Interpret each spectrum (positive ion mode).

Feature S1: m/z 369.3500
m/z 95.0853 20 <C7H11+> | 109.1011 29 <C8H13+> | 128.9536 122 | 135.1169 59 <C10H15+> | 147.1170 60 <C11H15+> | 149.1326 33 <C11H17+> | 161.1326 85 <C12H17+> | 175.1479 37 <C13H19+> | 189.1638 27 <C14H21+> | 203.1797 24 <C15H23+> | 215.1794 26 <C16H23+> | 229.1951 21 <C17H25+> | 233.2267 35 <C17H29+> | 243.2107 39 <C18H27+> | 257.2267 31 <C19H29+> | 259.2422 33 <C19H31+> | 287.2733 29 <C21H35+ (C6H10 lost)> | 369.3516 999 <C27H45+ precursor>
Tentatively Cholesterol, CC(C)CCCC(C)C1CCC2C3CC=C4CC(O)CCC4(C)C3CCC12C (C27H46O, [M+H-H2O]+). Likely class: Steroids and steroid derivatives. (p = 0.60). tR 678 s.
Structure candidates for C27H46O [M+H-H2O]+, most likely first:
- Cholesterol, CC(C)CCCC(C)C1CCC2C3CC=C4CC(O)CCC4(C)C3CCC12C, p=0.60
- something else, p=0.40

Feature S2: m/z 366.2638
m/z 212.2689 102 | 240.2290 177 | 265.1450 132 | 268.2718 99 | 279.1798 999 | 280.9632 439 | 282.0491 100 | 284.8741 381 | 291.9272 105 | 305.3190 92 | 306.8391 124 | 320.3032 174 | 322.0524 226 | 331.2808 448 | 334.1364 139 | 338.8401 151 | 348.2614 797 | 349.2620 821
Ion formula probably C21H36NO4+. Some main peaks are unassigned, so the spectrum may be mixed. tR 150 s.

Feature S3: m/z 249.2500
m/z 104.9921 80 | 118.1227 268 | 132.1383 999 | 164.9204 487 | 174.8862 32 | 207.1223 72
No confident match or formula. tR 606 s.

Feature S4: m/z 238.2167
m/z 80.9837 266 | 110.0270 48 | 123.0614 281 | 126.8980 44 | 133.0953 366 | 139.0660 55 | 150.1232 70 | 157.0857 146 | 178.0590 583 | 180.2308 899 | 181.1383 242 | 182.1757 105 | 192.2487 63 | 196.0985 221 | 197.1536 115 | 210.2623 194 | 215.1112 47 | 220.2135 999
The ion is C15H28NO+. This scan alone may not settle the call. Some main peaks are unassigned, so the spectrum may be mixed. tR 153 s.

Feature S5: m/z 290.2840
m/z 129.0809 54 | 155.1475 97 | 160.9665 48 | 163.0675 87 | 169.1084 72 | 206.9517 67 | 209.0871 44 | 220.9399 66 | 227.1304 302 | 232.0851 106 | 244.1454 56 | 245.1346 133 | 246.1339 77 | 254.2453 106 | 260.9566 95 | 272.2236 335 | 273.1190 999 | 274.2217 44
Ion formula probably C20H36N+. Some main peaks are unassigned, so the spectrum may be mixed. tR 308 s.

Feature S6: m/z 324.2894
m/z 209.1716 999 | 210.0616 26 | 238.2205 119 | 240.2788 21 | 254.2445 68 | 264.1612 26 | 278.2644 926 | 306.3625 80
The ion is C20H38NO2+. Some main peaks are unassigned, so the spectrum may be mixed. tR 411 s.

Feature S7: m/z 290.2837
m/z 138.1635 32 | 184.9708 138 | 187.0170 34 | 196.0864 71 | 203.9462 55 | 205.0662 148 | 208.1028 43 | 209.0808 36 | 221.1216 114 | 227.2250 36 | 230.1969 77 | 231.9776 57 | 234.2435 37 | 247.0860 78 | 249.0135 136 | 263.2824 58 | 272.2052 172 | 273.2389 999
Ion formula probably C20H36N+. Some main peaks are unassigned, so the spectrum may be mixed. tR 63 s.

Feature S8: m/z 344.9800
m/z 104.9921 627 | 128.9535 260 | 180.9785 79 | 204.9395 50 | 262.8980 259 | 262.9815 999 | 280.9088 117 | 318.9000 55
Likely inorganic or metal-containing ion. (p = 0.80). tR 227 s.

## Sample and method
Acquired on: LTQ Velos ETD
Sample: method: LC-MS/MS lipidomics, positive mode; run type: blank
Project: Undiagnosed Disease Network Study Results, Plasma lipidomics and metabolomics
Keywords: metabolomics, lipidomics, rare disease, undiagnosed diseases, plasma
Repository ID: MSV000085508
